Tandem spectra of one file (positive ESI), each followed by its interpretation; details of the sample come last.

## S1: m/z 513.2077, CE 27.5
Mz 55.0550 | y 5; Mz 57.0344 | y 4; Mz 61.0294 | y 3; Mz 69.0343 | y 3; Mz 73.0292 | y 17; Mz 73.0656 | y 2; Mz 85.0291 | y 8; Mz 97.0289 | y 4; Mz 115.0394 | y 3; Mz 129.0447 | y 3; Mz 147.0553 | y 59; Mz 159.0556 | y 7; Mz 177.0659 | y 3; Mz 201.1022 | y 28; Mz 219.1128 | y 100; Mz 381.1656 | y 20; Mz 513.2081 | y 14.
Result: Tentative formulas, best first: C23H33N2O11+, score 0.63. If C23H33N2O11+: peaks explained: 381.1656 C18H25N2O7+, 219.1128 C12H15N2O2+, 201.1022 C12H13N2O+, 159.0556 C9H7N2O+, 147.0553 C8H7N2O+, 97.0289 C5H5O2+, 85.0291 C4H5O2+, 73.0292 C3H5O2+, 55.0550 C4H7+. Precursor loses C5H8O4 to 381.1656.

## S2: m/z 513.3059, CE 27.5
Mz 55.0551 | y 21 | ann C4H7+; Mz 61.0293 | y 28 | ann C2H5O2+; Mz 67.0551 | y 42 | ann C5H7+; Mz 69.0342 | y 13 | ann C4H5O+; Mz 69.0707 | y 14 | ann C5H9+; Mz 71.0863 | y 19 | ann C5H11+; Mz 73.0290 | y 12 | ann C3H5O2+; Mz 79.0549 | y 44 | ann C6H7+; Mz 81.0341 | y 12 | ann C5H5O+; Mz 81.0706 | y 56 | ann C6H9+; Mz 85.0290 | y 29 | ann C4H5O2+; Mz 91.0396 | y 16 | ann C3H7O3+; Mz 91.0549 | y 32 | ann C7H7+; Mz 93.0704 | y 61 | ann C7H9+; Mz 95.0861 | y 35 | ann C7H11+; Mz 97.0291 | y 21 | ann C5H5O2+; Mz 97.0654 | y 13 | ann C6H9O+; Mz 99.0810 | y 20 | ann C6H11O+; Mz 105.0702 | y 27 | ann C8H9+; Mz 107.0861 | y 35 | ann C8H11+; Mz 109.1015 | y 18 | ann C8H13+; Mz 119.0859 | y 27 | ann C9H11+; Mz 121.1014 | y 36 | ann C9H13+; Mz 131.0854 | y 14 | ann C10H11+; Mz 133.1013 | y 27 | ann C10H13+; Mz 135.1168 | y 36 | ann C10H15+; Mz 145.1011 | y 15 | ann C11H13+; Mz 147.1168 | y 19 | ann C11H15+; Mz 149.1322 | y 16 | ann C11H17+; Mz 159.1168 | y 12 | ann C12H15+; Mz 161.1327 | y 19 | ann C12H17+; Mz 179.1432 | y 73 | ann C12H19O+; Mz 241.1947 | y 16 | ann C18H25+; Mz 259.2061 | y 31 | ann C18H27O+; Mz 277.2165 | y 58 | ann C18H29O2+; Mz 351.2529 | y 100 | ann C21H35O4+.
Result: Tentatively the lipid MGMG 18:3;O (C27H46O10, [M+H-H2O]+).

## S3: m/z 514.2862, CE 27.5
Mz 55.0551 | y 3; Mz 67.0549 | y 5 | ann C5H7+; Mz 70.0658 | y 3; Mz 79.0549 | y 6 | ann C6H7+; Mz 81.0342 | y 83 | ann C5H5O+; Mz 81.0706 | y 7 | ann C6H9+; Mz 83.0496 | y 5 | ann C5H7O+; Mz 83.0862 | y 21 | ann C6H11+; Mz 85.0289 | y 4; Mz 91.0548 | y 11 | ann C7H7+; Mz 93.0703 | y 5 | ann C7H9+; Mz 95.0497 | y 23 | ann C6H7O+; Mz 97.0288 | y 5 | ann C5H5O2+; Mz 105.0703 | y 7 | ann C8H9+; Mz 107.0495 | y 6 | ann C7H7O+; Mz 107.0855 | y 3; Mz 111.0806 | y 12 | ann C7H11O+; Mz 119.0858 | y 7 | ann C9H11+; Mz 121.1014 | y 6 | ann C9H13+; Mz 129.0699 | y 4 | ann C10H9+; Mz 131.0857 | y 7 | ann C10H11+; Mz 147.0798 | y 4; Mz 147.1171 | y 5 | ann C11H15+; Mz 149.0965 | y 3; Mz 157.1016 | y 13 | ann C12H13+; Mz 175.1113 | y 14 | ann C12H15O+; Mz 193.1224 | y 75 | ann C12H17O2+; Mz 211.1329 | y 6 | ann C12H19O3+; Mz 267.1592 | y 41 | ann C15H23O4+; Mz 285.1697 | y 100; Mz 290.1294 | y 4; Mz 309.1687 | y 9; Mz 319.1521 | y 3; Mz 334.1193 | y 4; Mz 352.1292 | y 5; Mz 375.1813 | y 3.
Result: C22H44NO12+; most likely C22H40O12 as [M+NH4]+. No structure assigned.

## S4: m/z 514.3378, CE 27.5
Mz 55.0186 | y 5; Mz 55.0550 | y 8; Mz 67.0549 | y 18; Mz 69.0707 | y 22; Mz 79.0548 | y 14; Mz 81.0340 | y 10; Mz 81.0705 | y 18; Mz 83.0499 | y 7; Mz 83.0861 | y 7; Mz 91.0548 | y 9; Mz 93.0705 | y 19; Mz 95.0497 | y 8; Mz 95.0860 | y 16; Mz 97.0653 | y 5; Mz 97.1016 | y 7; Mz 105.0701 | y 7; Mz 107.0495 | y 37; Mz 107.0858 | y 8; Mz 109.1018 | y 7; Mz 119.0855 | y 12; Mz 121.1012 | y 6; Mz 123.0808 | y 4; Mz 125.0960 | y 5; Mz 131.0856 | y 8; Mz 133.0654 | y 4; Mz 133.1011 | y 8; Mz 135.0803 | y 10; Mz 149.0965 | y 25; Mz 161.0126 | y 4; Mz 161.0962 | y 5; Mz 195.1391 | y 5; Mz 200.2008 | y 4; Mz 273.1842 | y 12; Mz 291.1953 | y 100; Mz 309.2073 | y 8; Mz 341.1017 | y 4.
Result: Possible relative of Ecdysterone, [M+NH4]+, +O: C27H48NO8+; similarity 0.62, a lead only. Tentative formulas, best first: C27H48NO8+, score 0.58. If C27H48NO8+: peaks explained: 309.2073 C18H29O4+, 291.1953 C18H27O3+, 200.2008 C12H26NO+, 195.1391 C12H19O2+, 161.0962 C11H13O+, 149.0965 C10H13O+, 135.0803 C9H11O+, 133.1011 C10H13+, 133.0654 C9H9O+, 131.0856 C10H11+, 125.0960 C8H13O+, 123.0808 C8H11O+, 121.1012 C9H13+, 119.0855 C9H11+, 109.1018 C8H13+, 107.0858 C8H11+, 107.0495 C7H7O+, 105.0701 C8H9+, 97.1016 C7H13+, 97.0653 C6H9O+, 95.0860 C7H11+, 95.0497 C6H7O+, 93.0705 C7H9+, 91.0548 C7H7+, 83.0861 C6H11+, 83.0499 C5H7O+, 81.0705 C6H9+, 81.0340 C5H5O+, 79.0548 C6H7+, 69.0707 C5H9+, 67.0549 C5H7+, 55.0550 C4H7+, 55.0186 C3H3O+.

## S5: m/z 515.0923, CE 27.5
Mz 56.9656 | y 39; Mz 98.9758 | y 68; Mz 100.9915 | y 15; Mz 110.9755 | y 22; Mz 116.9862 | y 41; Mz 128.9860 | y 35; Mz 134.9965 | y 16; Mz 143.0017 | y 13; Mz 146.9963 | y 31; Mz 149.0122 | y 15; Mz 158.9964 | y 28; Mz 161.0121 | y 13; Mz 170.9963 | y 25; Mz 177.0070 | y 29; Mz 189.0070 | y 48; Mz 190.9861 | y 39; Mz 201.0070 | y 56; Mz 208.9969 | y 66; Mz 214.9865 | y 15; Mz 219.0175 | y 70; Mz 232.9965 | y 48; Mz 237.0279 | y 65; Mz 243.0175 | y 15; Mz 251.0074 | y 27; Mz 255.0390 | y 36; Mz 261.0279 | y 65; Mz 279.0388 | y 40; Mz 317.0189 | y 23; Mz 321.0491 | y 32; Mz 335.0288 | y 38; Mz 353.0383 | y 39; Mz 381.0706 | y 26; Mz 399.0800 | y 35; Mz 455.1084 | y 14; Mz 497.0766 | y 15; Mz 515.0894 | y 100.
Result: Precursor loses C6H12O6 to 335.0288, C12H20O10 to 190.9861.

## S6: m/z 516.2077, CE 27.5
Mz 69.0343 | y 7 | ann C4H5O+; Mz 70.0659 | y 30 | ann C4H8N+; Mz 71.0499 | y 4 | ann C4H7O+; Mz 81.0342 | y 4; Mz 85.0291 | y 12 | ann C4H5O2+; Mz 86.0607 | y 12 | ann C4H8NO+; Mz 97.0289 | y 5 | ann C5H5O2+; Mz 107.0498 | y 2; Mz 109.0290 | y 2; Mz 127.0386 | y 2; Mz 129.0336 | y 2; Mz 131.0491 | y 4; Mz 135.0441 | y 4; Mz 159.0442 | y 8 | ann C10H7O2+; Mz 161.0600 | y 3; Mz 174.0908 | y 2; Mz 175.0395 | y 2; Mz 177.0546 | y 8 | ann C10H9O3+; Mz 187.0388 | y 4 | ann C11H7O3+; Mz 189.0547 | y 100 | ann C11H9O3+; Mz 205.0501 | y 5 | ann C11H9O4+; Mz 216.1020 | y 2; Mz 219.0656 | y 5 | ann C12H11O4+; Mz 244.0972 | y 6 | ann C14H14NO3+; Mz 262.1075 | y 9 | ann C14H16NO4+; Mz 272.0919 | y 4; Mz 286.1074 | y 23; Mz 290.1023 | y 16 | ann C15H16NO5+; Mz 294.1337 | y 23 | ann C15H20NO5+; Mz 304.1179 | y 33 | ann C16H18NO5+; Mz 308.1128 | y 3; Mz 322.1284 | y 72 | ann C16H20NO6+; Mz 336.1441 | y 11 | ann C17H22NO6+; Mz 354.1546 | y 34 | ann C17H24NO7+; Mz 466.1685 | y 3; Mz 516.2054 | y 9 | ann precursor.
Result: C23H34NO12+; most likely C23H33NO12 as [M+H]+. No structure assigned.

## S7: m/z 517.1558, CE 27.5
Mz 69.0342 | y 3; Mz 89.0393 | y 5 | ann C7H5+; Mz 117.0338 | y 6 | ann C8H5O+; Mz 135.0443 | y 17 | ann C8H7O2+; Mz 145.0285 | y 13 | ann C9H5O2+; Mz 163.0390 | y 100 | ann C9H7O3+.
Result: Tentatively O=C(C=Cc1ccc(OC2OC(CO)C(O)C(O)C2O)c(O)c1)OC1CC(O)(C(=O)O)CC(O)C1O or a related isomer (C22H28O14, [M+H]+).
Candidates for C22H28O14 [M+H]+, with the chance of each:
O=C(C=Cc1ccc(OC2OC(CO)C(O)C(O)C2O)c(O)c1)OC1CC(O)(C(=O)O)CC(O)C1O: 0.13
4-O-(4-O-glucopyranosylcaffeoyl)quinic acid, O=C(C=Cc1ccc(OC2OC(CO)C(O)C(O)C2O)c(O)c1)OC1C(O)CC(O)(C(=O)O)CC1O: 0.06
not listed: 0.81

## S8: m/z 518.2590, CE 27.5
Mz 69.0343 | y 12 | ann C4H5O+; Mz 71.0864 | y 6 | ann C5H11+; Mz 81.0341 | y 5 | ann C5H5O+; Mz 84.0452 | y 8 | ann C4H6NO+; Mz 85.0291 | y 17 | ann C4H5O2+; Mz 86.0970 | y 7 | ann C5H12N+; Mz 88.1127 | y 9 | ann C5H14N+; Mz 95.0497 | y 13 | ann C6H7O+; Mz 97.0290 | y 8 | ann C5H5O2+; Mz 102.0555 | y 16 | ann C4H8NO2+; Mz 107.0496 | y 12 | ann C7H7O+; Mz 123.0443 | y 7 | ann C7H7O2+; Mz 124.0396 | y 13 | ann C6H6NO2+; Mz 127.0396 | y 5 | ann C6H7O3+; Mz 137.0598 | y 14 | ann C8H9O2+; Mz 139.0390 | y 5 | ann C7H7O3+; Mz 151.0394 | y 8 | ann C8H7O3+; Mz 158.1177 | y 14 | ann C8H16NO2+; Mz 165.0549 | y 8 | ann C9H9O3+; Mz 166.1595 | y 4 | ann C11H20N+; Mz 167.0337 | y 5 | ann C8H7O4+; Mz 176.1435 | y 7 | ann C12H18N+; Mz 187.1442 | y 5; Mz 194.1178 | y 27 | ann C11H16NO2+; Mz 199.0599 | y 7 | ann C9H11O5+; Mz 204.0657 | y 5 | ann C11H10NO3+; Mz 208.1334 | y 7 | ann C12H18NO2+; Mz 236.1648 | y 5 | ann C14H22NO2+; Mz 254.1377 | y 5; Mz 286.1651 | y 13 | ann C14H24NO5+; Mz 296.1860 | y 7 | ann C16H26NO4+; Mz 306.1692 | y 4; Mz 324.1800 | y 11; Mz 338.1970 | y 18 | ann C18H28NO5+; Mz 356.2066 | y 65 | ann C18H30NO6+; Mz 518.2606 | y 100 | ann precursor.
Result: Best ion formula, uncertain: C24H40NO11+.

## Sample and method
Study organism: Hydrangea macrophylla
Mass spectrometer: Q Exactive
Study: Reference metabolome of Hydrangea macrophylla, several tissues, redundant spectra removed
